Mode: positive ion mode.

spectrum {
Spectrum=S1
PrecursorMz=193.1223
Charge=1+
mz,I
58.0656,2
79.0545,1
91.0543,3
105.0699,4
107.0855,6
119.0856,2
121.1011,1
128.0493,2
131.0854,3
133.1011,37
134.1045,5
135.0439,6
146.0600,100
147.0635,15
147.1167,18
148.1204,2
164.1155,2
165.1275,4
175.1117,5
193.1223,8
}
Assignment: Best ion formula, uncertain: C12H17O2+. Much of the strong signal is not assigned to this ion. RT = 131 s

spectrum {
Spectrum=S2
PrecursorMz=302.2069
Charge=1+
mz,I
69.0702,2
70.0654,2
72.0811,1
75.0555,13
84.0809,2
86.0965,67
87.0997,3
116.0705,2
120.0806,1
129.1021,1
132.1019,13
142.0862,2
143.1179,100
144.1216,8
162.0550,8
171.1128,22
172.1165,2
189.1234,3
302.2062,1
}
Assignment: [M+H]+ of C14H27N3O4; a weak lead is Gly-Leu-Ile, CCC(C)C(NC(=O)C(CC(C)C)NC(=O)CN)C(=O)O or something close to it. RT = 132 s.
Annotated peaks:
  302.2062 = C14H28N3O4+ precursor
  171.1128 = C8H15N2O2+ (C6H13NO2 lost)
  162.0550 = C9H8NO2+ (C5H20N2O2 lost)
  143.1179 = C7H15N2O+ (C7H13NO3 lost)
  132.1019 = C6H14NO2+ (C8H14N2O2 lost)
  86.0965 = C5H12N+
  75.0555 = C2H7N2O+
Structure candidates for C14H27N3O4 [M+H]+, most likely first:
  Gly-Ile-Ile, CCC(C)C(NC(=O)C(NC(=O)CN)C(C)CC)C(=O)O: 0.17
  Gly-Leu-Ile, CCC(C)C(NC(=O)C(CC(C)C)NC(=O)CN)C(=O)O: 0.05
  Gly-Ile-Leu, CCC(C)C(NC(=O)CN)C(=O)NC(CC(C)C)C(=O)O: 0.04
  other: 0.74

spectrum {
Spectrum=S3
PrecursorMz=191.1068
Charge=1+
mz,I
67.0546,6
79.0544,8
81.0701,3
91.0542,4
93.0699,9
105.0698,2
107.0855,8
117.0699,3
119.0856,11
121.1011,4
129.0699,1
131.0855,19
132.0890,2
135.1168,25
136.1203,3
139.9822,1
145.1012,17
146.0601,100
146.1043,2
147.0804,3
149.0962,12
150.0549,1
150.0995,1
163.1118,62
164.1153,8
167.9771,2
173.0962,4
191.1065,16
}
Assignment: Ion formula C12H15O2+; adduct and structure open. RT = 133 s.
Annotated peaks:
  191.1065 = C12H15O2+ precursor
  163.1118 = C11H15O+ (CO lost)
  149.0962 = C10H13O+ (C2H2O lost)
  145.1012 = C11H13+ (CH2O2 lost)
  135.1168 = C10H15+ (C2O2 lost)
  131.0855 = C10H11+ (C2H4O2 lost)
  119.0856 = C9H11+ (C3H4O2 lost)
  107.0855 = C8H11+ (C4H4O2 lost)
  93.0699 = C7H9+ (C5H6O2 lost)
  79.0544 = C6H7+ (C6H8O2 lost)
  67.0546 = C5H7+ (C7H8O2 lost)

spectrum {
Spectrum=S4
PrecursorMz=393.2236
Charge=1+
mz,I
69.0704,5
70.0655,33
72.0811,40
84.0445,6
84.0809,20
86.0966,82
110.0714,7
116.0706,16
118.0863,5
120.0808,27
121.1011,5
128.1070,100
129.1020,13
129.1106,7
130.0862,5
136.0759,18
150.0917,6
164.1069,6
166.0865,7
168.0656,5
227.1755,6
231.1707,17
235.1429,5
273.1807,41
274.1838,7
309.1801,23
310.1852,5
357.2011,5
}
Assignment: Likely formula C17H32N2O8 ([M+H]+, ion C17H33N2O8+). A better scan would help confirm this. RT = 133 s.
Annotated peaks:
  357.2011 = C17H29N2O6+ (2 H2O lost)
  309.1801 = C16H25N2O4+ (CH8O4 lost)
  273.1807 = C13H25N2O4+ (C4H8O4 lost)
  231.1707 = C11H23N2O3+ (C6H10O5 lost)
  227.1755 = C12H23N2O2+ (C5H10O6 lost)
  168.0656 = C8H10NO3+
  166.0865 = C9H12NO2+
  164.1069 = C10H14NO+
  150.0917 = C9H12NO+
  136.0759 = C8H10NO+
  130.0862 = C6H12NO2+
  129.1020 = C6H13N2O+
  128.1070 = C7H14NO+
  120.0808 = C8H10N+
  118.0863 = C5H12NO2+
  116.0706 = C5H10NO2+
  86.0966 = C5H12N+
  84.0809 = C5H10N+
  84.0445 = C4H6NO+
  72.0811 = C4H10N+
  70.0655 = C4H8N+
  69.0704 = C5H9+

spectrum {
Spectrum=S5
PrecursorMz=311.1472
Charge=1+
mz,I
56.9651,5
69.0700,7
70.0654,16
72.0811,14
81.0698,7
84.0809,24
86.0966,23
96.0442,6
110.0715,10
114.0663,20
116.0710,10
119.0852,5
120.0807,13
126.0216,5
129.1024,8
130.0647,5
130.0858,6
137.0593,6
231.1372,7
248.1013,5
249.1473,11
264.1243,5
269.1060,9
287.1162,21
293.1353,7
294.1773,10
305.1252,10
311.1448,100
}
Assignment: Small ions: 130.0647 C9H8N+, 120.0807 C8H10N+, 119.0852 C9H11+, 116.0710 C5H10NO2+, 86.0966 C5H12N+, 84.0809 C5H10N+, 81.0698 C6H9+, 72.0811 C4H10N+, 70.0654 C4H8N+, 69.0700 C5H9+. Formula: undetermined. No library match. RT = 133 s

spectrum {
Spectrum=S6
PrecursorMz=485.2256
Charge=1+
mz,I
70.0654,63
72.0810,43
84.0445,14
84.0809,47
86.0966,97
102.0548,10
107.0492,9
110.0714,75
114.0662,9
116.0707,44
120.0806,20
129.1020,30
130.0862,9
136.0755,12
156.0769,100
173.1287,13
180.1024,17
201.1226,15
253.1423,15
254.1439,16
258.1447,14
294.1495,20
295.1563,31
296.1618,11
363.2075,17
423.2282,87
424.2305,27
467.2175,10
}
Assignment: Small ions: 120.0806 C8H10N+, 116.0707 C5H10NO2+, 102.0548 C4H8NO2+, 86.0966 C5H12N+, 84.0809 C5H10N+, 84.0445 C4H6NO+, 72.0810 C4H10N+, 70.0654 C4H8N+. Formula: undetermined. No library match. RT = 133 s

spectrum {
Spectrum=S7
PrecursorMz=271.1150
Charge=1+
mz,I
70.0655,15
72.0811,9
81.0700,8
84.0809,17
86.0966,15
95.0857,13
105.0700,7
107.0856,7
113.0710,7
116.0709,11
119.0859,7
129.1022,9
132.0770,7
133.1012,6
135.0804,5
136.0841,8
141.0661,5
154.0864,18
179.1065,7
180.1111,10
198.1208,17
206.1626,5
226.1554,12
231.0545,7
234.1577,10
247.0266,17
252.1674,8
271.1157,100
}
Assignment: Small ions: 119.0859 C9H11+, 116.0709 C5H10NO2+, 113.0710 C5H9N2O+, 107.0856 C8H11+, 105.0700 C8H9+, 95.0857 C7H11+, 86.0966 C5H12N+, 84.0809 C5H10N+, 81.0700 C6H9+, 72.0811 C4H10N+, 70.0655 C4H8N+. Formula: undetermined. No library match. RT = 134 s

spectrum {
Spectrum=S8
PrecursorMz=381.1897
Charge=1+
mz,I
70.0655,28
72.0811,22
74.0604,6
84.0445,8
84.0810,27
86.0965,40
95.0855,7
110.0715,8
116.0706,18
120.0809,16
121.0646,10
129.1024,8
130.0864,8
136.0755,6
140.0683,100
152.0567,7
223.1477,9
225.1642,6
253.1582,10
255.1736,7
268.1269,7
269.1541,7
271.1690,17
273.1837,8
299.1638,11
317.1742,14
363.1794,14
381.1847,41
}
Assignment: Precursor loses H2O to 363.1794, CH2O2 + H2O to 317.1742. Small ions: 120.0809 C8H10N+, 116.0706 C5H10NO2+, 95.0855 C7H11+, 86.0965 C5H12N+, 84.0810 C5H10N+, 84.0445 C4H6NO+, 74.0604 C3H8NO+, 72.0811 C4H10N+, 70.0655 C4H8N+. Formula: undetermined. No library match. RT = 135 s

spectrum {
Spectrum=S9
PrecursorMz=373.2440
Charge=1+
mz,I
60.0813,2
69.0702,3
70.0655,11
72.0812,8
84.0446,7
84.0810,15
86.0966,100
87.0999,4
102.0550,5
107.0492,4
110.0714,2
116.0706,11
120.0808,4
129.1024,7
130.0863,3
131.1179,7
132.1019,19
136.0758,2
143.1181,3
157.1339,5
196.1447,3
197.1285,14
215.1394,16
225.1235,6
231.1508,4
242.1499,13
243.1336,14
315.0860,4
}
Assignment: [M+H]+ of C17H32N4O5; a weak lead is Gln-Leu-Ile, CCC(C)C(NC(=O)C(CC(C)C)NC(=O)C(N)CCC(N)=O)C(=O)O or something close to it. Class: Carboxylic acids and derivatives. RT = 135 s.
Annotated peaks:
  243.1336 = C11H19N2O4+ (C6H14N2O lost)
  242.1499 = C11H20N3O3+ (C6H13NO2 lost)
  225.1235 = C11H17N2O3+ (C6H16N2O2 lost)
  215.1394 = C10H19N2O3+ (C7H14N2O2 lost)
  197.1285 = C10H17N2O2+ (C7H16N2O3 lost)
  157.1339 = C8H17N2O+
  132.1019 = C6H14NO2+
  131.1179 = C6H15N2O+
  129.1024 = C6H13N2O+
  116.0706 = C5H10NO2+
  107.0492 = C7H7O+
  102.0550 = C4H8NO2+
  86.0966 = C5H12N+
  84.0810 = C5H10N+
  84.0446 = C4H6NO+
  72.0812 = C4H10N+
  70.0655 = C4H8N+

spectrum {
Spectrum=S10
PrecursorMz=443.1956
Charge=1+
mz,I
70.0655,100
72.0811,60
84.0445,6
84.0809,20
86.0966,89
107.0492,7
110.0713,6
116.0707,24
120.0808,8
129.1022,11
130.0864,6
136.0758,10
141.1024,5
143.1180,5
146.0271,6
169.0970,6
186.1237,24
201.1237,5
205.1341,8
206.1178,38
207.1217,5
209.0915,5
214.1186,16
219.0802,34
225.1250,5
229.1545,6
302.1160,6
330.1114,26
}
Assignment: Small ions: 120.0808 C8H10N+, 116.0707 C5H10NO2+, 86.0966 C5H12N+, 84.0809 C5H10N+, 84.0445 C4H6NO+, 72.0811 C4H10N+, 70.0655 C4H8N+. Formula: undetermined. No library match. RT = 136 s

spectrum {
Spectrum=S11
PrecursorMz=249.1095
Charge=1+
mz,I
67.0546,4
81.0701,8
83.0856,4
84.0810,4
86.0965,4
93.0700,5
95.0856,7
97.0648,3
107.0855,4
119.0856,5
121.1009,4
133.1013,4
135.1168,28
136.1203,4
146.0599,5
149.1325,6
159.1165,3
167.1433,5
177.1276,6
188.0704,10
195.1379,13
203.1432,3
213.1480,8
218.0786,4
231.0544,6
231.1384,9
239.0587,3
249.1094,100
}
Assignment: Small ions: 149.1325 C11H17+, 135.1168 C10H15+, 119.0856 C9H11+, 107.0855 C8H11+, 95.0856 C7H11+, 93.0700 C7H9+, 86.0965 C5H12N+, 84.0810 C5H10N+, 83.0856 C6H11+, 81.0701 C6H9+, 67.0546 C5H7+. Formula: undetermined. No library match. RT = 136 s

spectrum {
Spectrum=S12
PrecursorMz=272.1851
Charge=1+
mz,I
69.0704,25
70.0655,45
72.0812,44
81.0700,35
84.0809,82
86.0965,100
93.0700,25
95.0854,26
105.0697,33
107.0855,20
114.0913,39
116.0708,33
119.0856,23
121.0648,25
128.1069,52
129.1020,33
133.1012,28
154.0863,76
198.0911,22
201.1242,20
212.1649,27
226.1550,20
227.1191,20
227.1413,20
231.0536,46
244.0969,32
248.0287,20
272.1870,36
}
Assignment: Best ion formula, uncertain: C14H26NO4+. RT = 136 s.
Annotated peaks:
  272.1870 = C14H26NO4+ precursor
  212.1649 = C12H22NO2+ (C2H4O2 lost)
  154.0863 = C8H12NO2+ (C6H14O2 lost)
  128.1069 = C7H14NO+ (C7H12O3 lost)
  121.0648 = C8H9O+ (C6H17NO3 lost)
  119.0856 = C9H11+ (C5H15NO4 lost)
  116.0708 = C5H10NO2+ (C9H16O2 lost)
  114.0913 = C6H12NO+ (C8H14O3 lost)
  107.0855 = C8H11+ (C6H15NO4 lost)
  105.0697 = C8H9+ (C6H17NO4 lost)
  95.0854 = C7H11+ (C7H15NO4 lost)
  93.0700 = C7H9+ (C7H17NO4 lost)
  86.0965 = C5H12N+ (C9H14O4 lost)
  84.0809 = C5H10N+ (C9H16O4 lost)
  81.0700 = C6H9+ (C8H17NO4 lost)
  72.0812 = C4H10N+
  70.0655 = C4H8N+
  69.0704 = C5H9+

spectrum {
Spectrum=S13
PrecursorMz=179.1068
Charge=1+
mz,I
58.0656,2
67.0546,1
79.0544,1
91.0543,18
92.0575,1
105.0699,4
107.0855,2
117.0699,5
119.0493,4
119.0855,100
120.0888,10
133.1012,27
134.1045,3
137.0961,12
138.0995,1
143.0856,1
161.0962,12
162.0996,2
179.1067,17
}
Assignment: Likely formula C11H14O2 ([M+H]+, ion C11H15O2+). RT = 137 s.
Annotated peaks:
  179.1067 = C11H15O2+ precursor
  161.0962 = C11H13O+ (H2O lost)
  137.0961 = C9H13O+ (C2H2O lost)
  119.0855 = C9H11+ (C2H4O2 lost)
  119.0493 = C8H7O+ (C3H8O lost)
  117.0699 = C9H9+ (C2H6O2 lost)
  105.0699 = C8H9+ (C3H6O2 lost)
  91.0543 = C7H7+ (C4H8O2 lost)

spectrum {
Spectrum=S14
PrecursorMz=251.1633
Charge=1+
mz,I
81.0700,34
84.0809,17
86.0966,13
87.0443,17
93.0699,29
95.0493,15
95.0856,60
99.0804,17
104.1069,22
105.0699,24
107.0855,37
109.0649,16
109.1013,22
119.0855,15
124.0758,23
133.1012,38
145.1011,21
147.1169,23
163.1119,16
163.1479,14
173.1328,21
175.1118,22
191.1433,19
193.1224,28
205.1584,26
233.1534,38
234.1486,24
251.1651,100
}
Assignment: Precursor loses H2O to 233.1534, CH2O2 to 205.1584, C2H4O2 to 191.1433. Small ions: 173.1328 C13H17+, 163.1479 C12H19+, 147.1169 C11H15+, 145.1011 C11H13+, 119.0855 C9H11+, 109.1013 C8H13+, 107.0855 C8H11+, 105.0699 C8H9+, 104.1069 C5H14NO+, 95.0856 C7H11+, 93.0699 C7H9+, 87.0443 C4H7O2+, 86.0966 C5H12N+, 84.0809 C5H10N+, 81.0700 C6H9+. Formula: undetermined. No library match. RT = 138 s

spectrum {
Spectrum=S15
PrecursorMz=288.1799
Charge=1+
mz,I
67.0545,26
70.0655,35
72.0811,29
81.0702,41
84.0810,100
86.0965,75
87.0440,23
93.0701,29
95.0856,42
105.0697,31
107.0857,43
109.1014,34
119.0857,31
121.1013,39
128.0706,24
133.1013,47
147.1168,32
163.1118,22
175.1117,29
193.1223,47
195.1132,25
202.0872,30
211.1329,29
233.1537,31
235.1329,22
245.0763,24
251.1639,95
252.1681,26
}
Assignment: Best ion formula, uncertain: C14H26NO5+. RT = 138 s.
Annotated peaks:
  235.1329 = C14H19O3+ (2 H2O + NH3 lost)
  211.1329 = C12H19O3+ (C2H7NO2 lost)
  193.1223 = C12H17O2+ (C2H9NO3 lost)
  175.1117 = C12H15O+ (C2H11NO4 lost)
  163.1118 = C11H15O+ (C3H11NO4 lost)
  147.1168 = C11H15+ (C3H11NO5 lost)
  119.0857 = C9H11+ (C5H15NO5 lost)
  109.1014 = C8H13+ (C6H13NO5 lost)
  107.0857 = C8H11+ (C6H15NO5 lost)
  105.0697 = C8H9+ (C6H17NO5 lost)
  95.0856 = C7H11+ (C7H15NO5 lost)
  93.0701 = C7H9+ (C7H17NO5 lost)
  87.0440 = C4H7O2+
  81.0702 = C6H9+
  67.0545 = C5H7+

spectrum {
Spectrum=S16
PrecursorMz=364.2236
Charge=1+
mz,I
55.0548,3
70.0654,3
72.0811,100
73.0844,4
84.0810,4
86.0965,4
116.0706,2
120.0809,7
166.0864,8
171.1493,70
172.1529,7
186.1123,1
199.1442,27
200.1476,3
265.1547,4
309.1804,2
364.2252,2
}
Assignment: [M+H]+ of C19H29N3O4; probably Val-Val-Phe, CC(C)C(N)C(=O)NC(C(=O)NC(Cc1ccccc1)C(=O)O)C(C)C or a near isomer. Class: Polypeptides. RT = 138 s.
Annotated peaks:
  364.2252 = C19H30N3O4+ precursor
  199.1442 = C10H19N2O2+ (C9H11NO2 lost)
  171.1493 = C9H19N2O+ (C10H11NO3 lost)
  166.0864 = C9H12NO2+ (C10H18N2O2 lost)
  120.0809 = C8H10N+
  86.0965 = C5H12N+
  72.0811 = C4H10N+
Structure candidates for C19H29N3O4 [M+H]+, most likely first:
  Val-Val-Phe, CC(C)C(N)C(=O)NC(C(=O)NC(Cc1ccccc1)C(=O)O)C(C)C: 0.76
  other: 0.24

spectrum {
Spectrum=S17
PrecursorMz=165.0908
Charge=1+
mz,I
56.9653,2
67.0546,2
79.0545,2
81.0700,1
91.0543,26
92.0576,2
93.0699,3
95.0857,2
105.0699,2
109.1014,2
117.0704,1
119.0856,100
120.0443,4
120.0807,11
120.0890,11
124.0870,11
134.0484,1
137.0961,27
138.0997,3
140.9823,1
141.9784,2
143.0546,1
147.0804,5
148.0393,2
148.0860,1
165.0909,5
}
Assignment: Precursor loses CO to 137.0961, CH2O2 to 119.0856. Candidate ion formulas, none certain: C10H13O2+, score 0.87. If C10H13O2+: assigned ions: 147.0804 C10H11O+, 137.0961 C9H13O+, 119.0856 C9H11+, 91.0543 C7H7+. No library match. RT = 138 s

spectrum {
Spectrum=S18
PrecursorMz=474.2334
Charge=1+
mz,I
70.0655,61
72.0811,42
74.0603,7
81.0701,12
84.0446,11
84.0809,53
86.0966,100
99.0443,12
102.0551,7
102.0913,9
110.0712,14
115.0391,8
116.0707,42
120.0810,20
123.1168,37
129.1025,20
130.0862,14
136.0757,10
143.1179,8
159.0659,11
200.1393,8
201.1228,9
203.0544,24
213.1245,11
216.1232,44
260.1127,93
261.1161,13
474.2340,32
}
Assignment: Small ions: 123.1168 C9H15+, 120.0810 C8H10N+, 116.0707 C5H10NO2+, 115.0391 C5H7O3+, 102.0551 C4H8NO2+, 86.0966 C5H12N+, 84.0809 C5H10N+, 84.0446 C4H6NO+, 81.0701 C6H9+, 74.0603 C3H8NO+, 72.0811 C4H10N+, 70.0655 C4H8N+. Formula: undetermined. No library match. RT = 139 s

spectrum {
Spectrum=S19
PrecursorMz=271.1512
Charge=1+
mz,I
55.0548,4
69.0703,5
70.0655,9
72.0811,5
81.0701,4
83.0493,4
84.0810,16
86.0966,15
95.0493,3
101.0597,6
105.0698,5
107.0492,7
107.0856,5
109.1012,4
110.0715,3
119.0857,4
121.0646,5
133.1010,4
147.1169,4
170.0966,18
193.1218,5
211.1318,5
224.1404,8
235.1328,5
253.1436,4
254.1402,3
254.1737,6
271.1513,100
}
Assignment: Best ion formula, uncertain: C17H20NO2+. What was isolated is the M+1 isotope of that ion. RT = 139 s

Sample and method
Organism: Mus musculus
Instrument: Q Exactive
Study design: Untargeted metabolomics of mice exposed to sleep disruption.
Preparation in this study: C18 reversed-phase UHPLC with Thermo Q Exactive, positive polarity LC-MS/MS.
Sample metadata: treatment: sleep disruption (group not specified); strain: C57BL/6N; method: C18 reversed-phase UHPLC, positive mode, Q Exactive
Data set: ONR MouseStudy
Accession: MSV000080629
